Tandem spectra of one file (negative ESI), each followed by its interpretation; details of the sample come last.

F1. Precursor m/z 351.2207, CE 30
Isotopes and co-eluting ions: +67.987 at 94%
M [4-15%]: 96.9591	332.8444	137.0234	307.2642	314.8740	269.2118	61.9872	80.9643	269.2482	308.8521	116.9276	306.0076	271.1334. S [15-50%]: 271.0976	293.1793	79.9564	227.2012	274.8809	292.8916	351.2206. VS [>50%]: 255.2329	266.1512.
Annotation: Tentative composition C17H35O5S-. This ion alone may not settle the call. Observed at 0.4 min.

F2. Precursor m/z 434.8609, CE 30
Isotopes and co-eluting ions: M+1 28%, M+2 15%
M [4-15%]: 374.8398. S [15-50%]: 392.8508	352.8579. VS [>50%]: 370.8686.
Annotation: Reads as inorganic or metal-containing ion. Observed at 0.4 min.

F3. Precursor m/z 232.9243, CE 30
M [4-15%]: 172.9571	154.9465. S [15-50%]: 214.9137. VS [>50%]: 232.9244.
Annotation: Reads as inorganic or metal-containing ion. The spectrum may be mixed. Observed at 0.5 min.

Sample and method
Organism or sample type: Mus musculus
Instrument: Thermo Q Exactive HF-X Orbitrap
Run details: material: Liver; extract: acetonitrile/methanol/water 4/4/2; genotype: wild type; treatment: fed (control); method: HILIC negative mode
Dataset: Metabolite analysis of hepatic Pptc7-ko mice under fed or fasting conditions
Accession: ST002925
